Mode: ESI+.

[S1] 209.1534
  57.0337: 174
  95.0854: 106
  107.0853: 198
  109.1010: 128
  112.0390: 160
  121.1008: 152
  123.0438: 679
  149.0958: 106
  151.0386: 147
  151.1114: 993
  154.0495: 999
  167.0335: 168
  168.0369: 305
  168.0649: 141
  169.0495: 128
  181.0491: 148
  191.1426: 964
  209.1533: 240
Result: Ion formula C13H21O2+; adduct and structure open. Confidence 0.95. Retention time: 4.1 min.
Fragment ions: 57.0337: C3H5O+; 95.0854: C7H11+; 107.0853: C8H11+; 109.1010: C8H13+; 121.1008: C9H13+ (loss of C4H8O2); 123.0438: C7H7O2+ (loss of C6H14); 149.0958: C10H13O+ (loss of C3H8O); 151.1114: C10H15O+ (loss of C3H6O); 191.1426: C13H19O+ (loss of H2O); 209.1533: C13H21O2+ (precursor)
Chance of each structure for C13H20O2 [M+H]+: CC(=O)C=CC12OC1(C)CCCC2(C)C 0.47; CC(=O)C=CCC1(C)CCC(C)=C(C)O1 0.04; none of these 0.49

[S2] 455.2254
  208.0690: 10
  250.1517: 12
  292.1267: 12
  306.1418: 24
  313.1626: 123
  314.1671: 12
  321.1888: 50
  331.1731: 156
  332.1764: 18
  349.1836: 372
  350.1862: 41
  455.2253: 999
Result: Tentatively CC(C)CC1NC(=O)C(C)N(C)C(=O)CNC(=O)C(C(O)c2ccccc2)N(C)C1=O or a related isomer (C22H32N4O5, [M+Na]+). Confidence 0.52. Retention time: 4.1 min.
Fragment ions: 306.1418: C13H21N3NaO4+; 313.1626: C15H22N4NaO2+; 321.1888: C14H26N4NaO3+; 331.1731: C15H24N4NaO3+; 349.1836: C15H26N4NaO4+; 455.2253: C22H32N4NaO5+ (precursor)
Chance of each structure for C22H32N4O5 [M+Na]+: CC(C)CC1NC(=O)C(C)N(C)C(=O)CNC(=O)C(C(O)c2ccccc2)N(C)C1=O 0.52; none of these 0.48

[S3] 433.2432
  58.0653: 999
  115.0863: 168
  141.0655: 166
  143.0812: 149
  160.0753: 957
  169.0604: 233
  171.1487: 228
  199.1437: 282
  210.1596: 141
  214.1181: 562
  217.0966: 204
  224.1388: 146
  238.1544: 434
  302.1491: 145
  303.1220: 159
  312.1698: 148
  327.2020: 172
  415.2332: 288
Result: Tentatively CC(C)CC1NC(=O)C(C)N(C)C(=O)CNC(=O)C(C(O)c2ccccc2)N(C)C1=O or a related isomer (C22H32N4O5, [M+H]+). Confidence 0.66. Retention time: 4.2 min.
Fragment ions: 58.0653: C3H8N+; 115.0863: C5H11N2O+; 141.0655: C6H9N2O2+; 143.0812: C6H11N2O2+; 160.0753: C10H10NO+; 169.0604: C7H9N2O3+; 171.1487: C9H19N2O+; 199.1437: C10H19N2O2+; 210.1596: C11H20N3O+; 214.1181: C9H16N3O3+; 217.0966: C12H13N2O2+; 224.1388: C11H18N3O2+; 238.1544: C12H20N3O2+; 302.1491: C16H20N3O3+; 303.1220: C17H19O5+; 312.1698: C18H22N3O2+; 327.2020: C15H27N4O4+; 415.2332: C22H31N4O4+ (loss of H2O)
Chance of each structure for C22H32N4O5 [M+H]+: CC(C)CC1NC(=O)C(C)N(C)C(=O)CNC(=O)C(C(O)c2ccccc2)N(C)C1=O 0.66; none of these 0.34

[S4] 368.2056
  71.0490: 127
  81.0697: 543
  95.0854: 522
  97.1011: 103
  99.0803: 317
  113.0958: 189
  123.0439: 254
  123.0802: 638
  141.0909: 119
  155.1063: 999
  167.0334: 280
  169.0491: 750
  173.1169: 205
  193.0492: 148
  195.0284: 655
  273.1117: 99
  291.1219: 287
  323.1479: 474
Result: Best ion formula, uncertain: C19H30NO6+. Confidence 0.81. Retention time: 4.2 min.
Fragment ions: 71.0490: C4H7O+; 81.0697: C6H9+; 95.0854: C7H11+; 97.1011: C7H13+; 99.0803: C6H11O+; 113.0958: C7H13O+; 123.0439: C7H7O2+; 123.0802: C8H11O+; 141.0909: C8H13O2+; 155.1063: C9H15O2+; 167.0334: C8H7O4+; 169.0491: C8H9O4+; 173.1169: C9H17O3+; 193.0492: C10H9O4+; 195.0284: C9H7O5+; 273.1117: C16H17O4+ (loss of C3H13NO2); 291.1219: C16H19O5+ (loss of C3H11NO); 323.1479: C17H23O6+ (loss of C2H7N)

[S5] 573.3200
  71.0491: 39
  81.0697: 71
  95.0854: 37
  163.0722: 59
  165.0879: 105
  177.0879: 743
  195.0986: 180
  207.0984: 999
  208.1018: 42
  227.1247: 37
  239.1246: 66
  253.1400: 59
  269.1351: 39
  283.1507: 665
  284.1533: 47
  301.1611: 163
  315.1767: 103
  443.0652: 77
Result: Small ions: 81.0697 C6H9+. Retention time: 4.2 min.

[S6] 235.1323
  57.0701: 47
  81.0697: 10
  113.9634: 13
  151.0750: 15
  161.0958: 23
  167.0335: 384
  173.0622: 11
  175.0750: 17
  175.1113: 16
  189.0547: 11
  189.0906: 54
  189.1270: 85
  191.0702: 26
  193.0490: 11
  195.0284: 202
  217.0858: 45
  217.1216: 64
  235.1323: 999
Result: Ion formula C14H19O3+; adduct and structure open. Retention time: 4.2 min.

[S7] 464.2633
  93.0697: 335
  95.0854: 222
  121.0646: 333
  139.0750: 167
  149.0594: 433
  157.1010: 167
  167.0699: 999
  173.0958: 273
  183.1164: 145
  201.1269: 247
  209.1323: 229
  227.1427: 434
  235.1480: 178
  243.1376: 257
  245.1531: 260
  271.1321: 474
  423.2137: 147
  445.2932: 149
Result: Likely formula C25H34O7 ([M+NH4]+, ion C25H38NO7+). Confidence 0.85. Retention time: 4.3 min.
Fragment ions: 93.0697: C7H9+; 95.0854: C7H11+; 121.0646: C8H9O+; 139.0750: C8H11O2+; 149.0594: C9H9O2+; 157.1010: C12H13+; 167.0699: C9H11O3+; 173.0958: C12H13O+; 183.1164: C14H15+; 201.1269: C14H17O+; 209.1323: C16H17+; 227.1427: C16H19O+; 235.1480: C18H19+; 243.1376: C16H19O2+; 245.1531: C16H21O2+; 271.1321: C17H19O3+

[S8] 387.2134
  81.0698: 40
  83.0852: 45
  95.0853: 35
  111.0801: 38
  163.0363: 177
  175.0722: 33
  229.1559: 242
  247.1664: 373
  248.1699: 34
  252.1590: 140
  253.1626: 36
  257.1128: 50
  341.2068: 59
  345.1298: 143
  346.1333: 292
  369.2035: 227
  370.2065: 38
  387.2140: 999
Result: Likely formula C21H32O5 ([M+Na]+, ion C21H32NaO5+). Confidence 0.72. Retention time: 4.3 min.
Fragment ions: 81.0698: C6H9+; 83.0852: C6H11+; 95.0853: C7H11+; 111.0801: C7H11O+; 163.0363: C7H8NaO3+; 175.0722: C9H12NaO2+; 229.1559: C14H22NaO+; 247.1664: C14H24NaO2+; 341.2068: C20H30NaO3+ (loss of CH2O2); 369.2035: C21H30NaO4+ (loss of H2O); 387.2140: C21H32NaO5+ (precursor)

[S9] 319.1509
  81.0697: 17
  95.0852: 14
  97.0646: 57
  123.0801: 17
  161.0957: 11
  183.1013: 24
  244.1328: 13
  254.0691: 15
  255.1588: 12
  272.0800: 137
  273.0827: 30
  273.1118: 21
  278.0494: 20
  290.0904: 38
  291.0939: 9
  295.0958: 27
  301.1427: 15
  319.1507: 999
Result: Small ions: 123.0801 C8H11O+, 97.0646 C6H9O+, 95.0852 C7H11+, 81.0697 C6H9+. Retention time: 4.3 min.

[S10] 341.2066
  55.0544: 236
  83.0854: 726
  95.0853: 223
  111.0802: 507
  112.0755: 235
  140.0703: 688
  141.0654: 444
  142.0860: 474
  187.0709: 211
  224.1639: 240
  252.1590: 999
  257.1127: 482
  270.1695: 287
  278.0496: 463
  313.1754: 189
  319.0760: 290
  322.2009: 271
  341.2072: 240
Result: Ion formula C20H30NaO3+; adduct and structure open. Possibly formed in the source. Much of the strong signal is not assigned to this ion. Retention time: 4.3 min.

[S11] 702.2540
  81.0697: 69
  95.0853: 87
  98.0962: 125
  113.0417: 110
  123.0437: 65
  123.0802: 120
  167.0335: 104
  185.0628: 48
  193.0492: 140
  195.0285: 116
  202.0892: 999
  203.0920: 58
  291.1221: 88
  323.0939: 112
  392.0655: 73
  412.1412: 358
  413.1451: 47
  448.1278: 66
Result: Small ions: 123.0802 C8H11O+, 123.0437 C7H7O2+, 98.0962 C6H12N+, 95.0853 C7H11+, 81.0697 C6H9+. Retention time: 4.3 min.

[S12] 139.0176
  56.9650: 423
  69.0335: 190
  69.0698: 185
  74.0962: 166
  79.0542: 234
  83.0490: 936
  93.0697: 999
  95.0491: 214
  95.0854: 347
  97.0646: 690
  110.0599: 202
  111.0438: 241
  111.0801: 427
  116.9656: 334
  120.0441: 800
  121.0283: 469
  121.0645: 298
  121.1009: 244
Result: Probably not a sample metabolite as such: calcium adduct ion, CaC4H7N2O+. This scan alone may not settle the call. Confidence 0.77. Retention time: 4.3 min.

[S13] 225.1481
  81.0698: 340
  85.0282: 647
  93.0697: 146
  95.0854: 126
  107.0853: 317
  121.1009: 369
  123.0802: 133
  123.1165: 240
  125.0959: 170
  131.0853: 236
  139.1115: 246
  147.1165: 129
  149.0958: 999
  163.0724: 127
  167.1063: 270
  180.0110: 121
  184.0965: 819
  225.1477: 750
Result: Likely formula C13H20O3 ([M+H]+, ion C13H21O3+). Confidence 0.74. Retention time: 4.3 min.
Fragment ions: 81.0698: C6H9+; 85.0282: C4H5O2+; 93.0697: C7H9+; 95.0854: C7H11+; 107.0853: C8H11+; 121.1009: C9H13+; 123.0802: C8H11O+; 123.1165: C9H15+; 125.0959: C8H13O+; 131.0853: C10H11+ (loss of C3H10O3); 139.1115: C9H15O+ (loss of C4H6O2); 147.1165: C11H15+ (loss of C2H6O3); 149.0958: C10H13O+ (loss of C3H8O2); 167.1063: C10H15O2+ (loss of C3H6O); 225.1477: C13H21O3+ (precursor)

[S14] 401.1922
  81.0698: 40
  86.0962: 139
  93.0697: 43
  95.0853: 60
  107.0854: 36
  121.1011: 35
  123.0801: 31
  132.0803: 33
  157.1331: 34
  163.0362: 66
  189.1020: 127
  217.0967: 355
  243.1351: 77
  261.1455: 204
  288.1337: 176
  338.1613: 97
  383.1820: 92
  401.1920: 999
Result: Mass differences fit H2O to 383.1820. Tentative formulas, best first: C19H25N6O4+ (score 0.78, explains 100%). If right, neutral C19H24N6O4, [M+H]+. Under C19H25N6O4+: fragment formulas: 383.1820 C19H23N6O3+, 338.1613 C18H20N5O2+, 288.1337 C15H18N3O3+, 261.1455 C12H17N6O+, 243.1351 C12H15N6+, 217.0967 C12H13N2O2+, 189.1020 C11H13N2O+, 157.1331 C8H17N2O+, 132.0803 C9H10N+, 123.0801 C8H11O+, 121.1011 C9H13+, 107.0854 C8H11+, 95.0853 C7H11+, 93.0697 C7H9+, 86.0962 C5H12N+, 81.0698 C6H9+. Retention time: 4.3 min.

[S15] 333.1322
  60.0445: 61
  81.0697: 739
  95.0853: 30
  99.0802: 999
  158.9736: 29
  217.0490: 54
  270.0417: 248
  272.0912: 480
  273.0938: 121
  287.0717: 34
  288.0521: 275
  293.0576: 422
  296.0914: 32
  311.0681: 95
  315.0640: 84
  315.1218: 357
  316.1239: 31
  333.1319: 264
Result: Likely formula C18H20O6 ([M+H]+, ion C18H21O6+). This scan alone may not settle the call. Confidence 0.87. Retention time: 4.3 min.
Fragment ions: 81.0697: C6H9+; 99.0802: C6H11O+; 217.0490: C12H9O4+; 315.1218: C18H19O5+ (loss of H2O); 333.1319: C18H21O6+ (precursor)
Chance of each structure for C18H20O6 [M+H]+: Monocillin III, CC1CC2OC2CCC=CC(=O)Cc2cc(O)cc(O)c2C(=O)O1 0.07; CC1CC2C=CCC(CC(=O)Cc3cc(O)cc(O)c3C(=O)O1)O2 0.06; none of these 0.87

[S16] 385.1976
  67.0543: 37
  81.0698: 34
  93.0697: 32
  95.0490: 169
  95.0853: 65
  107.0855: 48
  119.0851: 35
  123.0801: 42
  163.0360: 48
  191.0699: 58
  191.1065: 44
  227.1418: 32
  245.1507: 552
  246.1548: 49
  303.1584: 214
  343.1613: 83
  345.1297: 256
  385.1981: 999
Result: Likely formula C21H30O5 ([M+Na]+, ion C21H30NaO5+). Confidence 0.81. Retention time: 4.3 min.
Fragment ions: 67.0543: C5H7+; 81.0698: C6H9+; 93.0697: C7H9+; 95.0490: C6H7O+; 95.0853: C7H11+; 107.0855: C8H11+; 119.0851: C9H11+; 123.0801: C8H11O+; 163.0360: C7H8NaO3+; 191.0699: C11H11O3+; 191.1065: C12H15O2+; 227.1418: C16H19O+; 245.1507: C14H22NaO2+; 303.1584: C18H23O4+ (loss of C3H7NaO); 385.1981: C21H30NaO5+ (precursor)
Chance of each structure for C21H30O5 [M+Na]+: Talarolutin A, CC1CC(=O)C2=C(O1)OC1(C)CCC3C(C)(C)C(O)CC(=O)C3(C)C1C2 0.06; CC1CC(=O)C2=C(O1)OC1(C)CCC3(O)C(C)(C)CCC(=O)C3(C)C1C2 0.05; CC(C=O)=CCCC(C)C1=CCC(C)(O)C1CC1=C(O)CCC(O)C1=O 0.04; none of these 0.85

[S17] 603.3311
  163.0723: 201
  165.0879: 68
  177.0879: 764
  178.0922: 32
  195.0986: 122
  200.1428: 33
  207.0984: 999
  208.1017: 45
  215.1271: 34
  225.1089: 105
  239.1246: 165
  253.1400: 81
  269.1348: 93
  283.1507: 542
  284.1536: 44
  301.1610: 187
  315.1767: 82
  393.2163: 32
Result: No confident match or formula. Retention time: 4.3 min.

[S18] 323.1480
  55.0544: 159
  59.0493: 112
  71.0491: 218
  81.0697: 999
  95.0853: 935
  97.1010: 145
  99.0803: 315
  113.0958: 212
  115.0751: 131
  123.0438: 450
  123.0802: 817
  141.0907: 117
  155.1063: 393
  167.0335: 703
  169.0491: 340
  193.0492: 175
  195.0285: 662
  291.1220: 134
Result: [M+H]+ of C17H22O6; best candidate, uncertain: COC1CCCC(C)OC(=O)Cc2cc(O)cc(O)c2C(=O)C1. Confidence 0.58. Retention time: 4.3 min.
Fragment ions: 55.0544: C4H7+; 59.0493: C3H7O+; 71.0491: C4H7O+; 81.0697: C6H9+; 95.0853: C7H11+; 97.1010: C7H13+; 99.0803: C6H11O+; 113.0958: C7H13O+; 115.0751: C6H11O2+; 123.0438: C7H7O2+; 123.0802: C8H11O+; 141.0907: C8H13O2+; 155.1063: C9H15O2+; 167.0335: C8H7O4+; 169.0491: C8H9O4+; 193.0492: C10H9O4+; 195.0285: C9H7O5+; 291.1220: C16H19O5+ (loss of CH4O)
Chance of each structure for C17H22O6 [M+H]+: COC1CCCC(C)OC(=O)Cc2cc(O)cc(O)c2C(=O)C1 0.58; COC1CCC(=O)c2c(O)cc(O)cc2CC(=O)OC(C)CC1 0.05; none of these 0.37

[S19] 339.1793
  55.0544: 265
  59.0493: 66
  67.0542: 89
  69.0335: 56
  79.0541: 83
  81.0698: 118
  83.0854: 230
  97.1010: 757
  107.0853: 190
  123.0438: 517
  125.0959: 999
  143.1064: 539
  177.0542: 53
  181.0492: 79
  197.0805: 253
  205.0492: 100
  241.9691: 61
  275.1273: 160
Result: Tentatively ethyl 2-[3,5-dihydroxy-2-(7-hydroxyoctanoyl)phenyl]acetate, CCOC(=O)Cc1cc(O)cc(O)c1C(=O)CCCCCC(C)O or a related isomer (C18H26O6, [M+H]+). Confidence 0.51. Retention time: 4.3 min.
Fragment ions: 55.0544: C4H7+; 59.0493: C3H7O+; 67.0542: C5H7+; 69.0335: C4H5O+; 79.0541: C6H7+; 81.0698: C6H9+; 83.0854: C6H11+; 97.1010: C7H13+; 107.0853: C8H11+; 123.0438: C7H7O2+; 125.0959: C8H13O+; 143.1064: C8H15O2+; 177.0542: C10H9O3+; 181.0492: C9H9O4+; 197.0805: C10H13O4+; 275.1273: C16H19O4+ (loss of C2H8O2)

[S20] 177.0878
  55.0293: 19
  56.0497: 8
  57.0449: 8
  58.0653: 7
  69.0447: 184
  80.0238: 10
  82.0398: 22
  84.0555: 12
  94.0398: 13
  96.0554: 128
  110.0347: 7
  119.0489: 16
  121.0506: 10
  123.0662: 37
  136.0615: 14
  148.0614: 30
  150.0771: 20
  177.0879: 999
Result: Likely formula C7H8N6 ([M+H]+, ion C7H9N6+). Confidence 0.75. Retention time: 4.3 min.
Fragment ions: 55.0293: C2H3N2+; 56.0497: C3H6N+; 57.0449: C2H5N2+; 69.0447: C3H5N2+; 80.0238: C3H2N3+ (loss of C4H7N3); 82.0398: C3H4N3+ (loss of C4H5N3); 84.0555: C3H6N3+ (loss of C4H3N3); 94.0398: C4H4N3+ (loss of C3H5N3); 96.0554: C4H6N3+ (loss of C3H3N3); 121.0506: C5H5N4+ (loss of C2H4N2); 123.0662: C5H7N4+ (loss of C2H2N2); 136.0615: C5H6N5+ (loss of C2H3N); 148.0614: C6H6N5+ (loss of CH3N); 150.0771: C6H8N5+ (loss of HCN); 177.0879: C7H9N6+ (precursor)

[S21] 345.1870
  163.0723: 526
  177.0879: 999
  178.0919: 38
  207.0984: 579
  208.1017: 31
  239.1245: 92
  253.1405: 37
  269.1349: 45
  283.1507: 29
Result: Best ion formula, uncertain: C13H25N6O5+. Another ion of the same compound would help confirm this. Confidence 0.82. Retention time: 4.4 min.
Fragment ions: 163.0723: C6H7N6+; 177.0879: C7H9N6+; 239.1245: C9H15N6O2+; 269.1349: C10H17N6O3+ (loss of C3H8O2)

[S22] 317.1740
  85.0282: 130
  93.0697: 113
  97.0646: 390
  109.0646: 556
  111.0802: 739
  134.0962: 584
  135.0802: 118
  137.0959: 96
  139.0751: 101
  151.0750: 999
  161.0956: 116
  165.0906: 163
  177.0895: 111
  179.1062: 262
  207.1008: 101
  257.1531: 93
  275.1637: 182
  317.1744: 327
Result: Likely formula C19H24O4 ([M+H]+, ion C19H25O4+). Confidence 0.76. Retention time: 4.4 min.
Fragment ions: 85.0282: C4H5O2+; 93.0697: C7H9+; 97.0646: C6H9O+; 109.0646: C7H9O+; 111.0802: C7H11O+; 135.0802: C9H11O+; 137.0959: C9H13O+; 139.0751: C8H11O2+; 151.0750: C9H11O2+; 161.0956: C11H13O+; 165.0906: C10H13O2+; 179.1062: C11H15O2+; 207.1008: C12H15O3+; 257.1531: C17H21O2+ (loss of C2H4O2); 275.1637: C17H23O3+ (loss of C2H2O); 317.1744: C19H25O4+ (precursor)

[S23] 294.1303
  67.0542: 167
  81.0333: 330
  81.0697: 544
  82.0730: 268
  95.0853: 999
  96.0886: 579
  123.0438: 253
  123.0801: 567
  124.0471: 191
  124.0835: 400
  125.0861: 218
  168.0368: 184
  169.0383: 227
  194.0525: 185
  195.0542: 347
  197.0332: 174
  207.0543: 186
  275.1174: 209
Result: Small ions: 123.0801 C8H11O+, 123.0438 C7H7O2+, 95.0853 C7H11+, 81.0697 C6H9+, 81.0333 C5H5O+, 67.0542 C5H7+. Retention time: 4.4 min.

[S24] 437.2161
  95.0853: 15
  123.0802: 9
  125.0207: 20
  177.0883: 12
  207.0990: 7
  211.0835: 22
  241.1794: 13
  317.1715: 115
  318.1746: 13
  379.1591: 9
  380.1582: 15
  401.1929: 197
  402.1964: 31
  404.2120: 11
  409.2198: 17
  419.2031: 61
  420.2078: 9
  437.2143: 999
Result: Likely Tentoxin, CC(C)CC1NC(=O)C(C)N(C)C(=O)CNC(=O)C(=Cc2ccccc2)N(C)C1=O or a close isomer (C22H30N4O4, [M+Na]+). This scan alone may not settle the call. Confidence 0.71. Retention time: 4.4 min.
Fragment ions: 95.0853: C7H11+; 123.0802: C8H11O+; 125.0207: C4H6NaO3+; 177.0883: C9H14NaO2+; 211.0835: C11H12N2NaO+; 241.1794: C14H25O3+; 317.1715: C17H26NaO4+; 380.1582: C19H23N3NaO4+ (loss of C3H7N); 409.2198: C21H30N4NaO3+ (loss of CO); 419.2031: C22H28N4NaO3+ (loss of H2O); 437.2143: C22H30N4NaO4+ (precursor)
Chance of each structure for C22H30N4O4 [M+Na]+: Tentoxin, CC(C)CC1NC(=O)C(C)N(C)C(=O)CNC(=O)C(=Cc2ccccc2)N(C)C1=O 0.71; none of these 0.29

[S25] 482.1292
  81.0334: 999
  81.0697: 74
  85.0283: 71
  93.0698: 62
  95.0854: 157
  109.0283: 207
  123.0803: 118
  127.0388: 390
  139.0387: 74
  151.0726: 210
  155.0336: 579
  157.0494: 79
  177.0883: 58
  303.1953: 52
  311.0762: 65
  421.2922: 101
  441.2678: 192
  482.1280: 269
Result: Best ion formula, uncertain: C21H24NO12+. Confidence 0.53. Retention time: 4.5 min.
Fragment ions: 81.0334: C5H5O+; 81.0697: C6H9+; 85.0283: C4H5O2+; 93.0698: C7H9+; 95.0854: C7H11+; 109.0283: C6H5O2+; 123.0803: C8H11O+; 127.0388: C6H7O3+; 139.0387: C7H7O3+; 155.0336: C7H7O4+; 157.0494: C7H9O4+; 311.0762: C14H15O8+; 482.1280: C21H24NO12+ (precursor)
Chance of each structure for C21H20O12 [M+NH4]+: O=C(OC1CC(O)(C(=O)O)CC(OC(=O)c2ccc(O)c(O)c2)C1O)c1ccc(O)c(O)c1 0.09; O=C(OC1CC(O)(C(=O)O)CC(O)C1OC(=O)c1ccc(O)c(O)c1)c1ccc(O)c(O)c1 0.06; none of these 0.85

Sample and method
Organism or sample type: Alternaria
Instrument: Q Exactive
Study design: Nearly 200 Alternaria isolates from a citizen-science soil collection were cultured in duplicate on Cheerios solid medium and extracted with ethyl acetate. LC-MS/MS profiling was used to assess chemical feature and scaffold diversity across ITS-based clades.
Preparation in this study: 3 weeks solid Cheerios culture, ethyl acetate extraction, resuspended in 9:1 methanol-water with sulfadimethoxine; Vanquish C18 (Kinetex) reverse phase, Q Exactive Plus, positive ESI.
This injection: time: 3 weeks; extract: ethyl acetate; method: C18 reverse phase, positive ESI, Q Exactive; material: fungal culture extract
Dataset: Chemical and Genetic Fungal Diversity
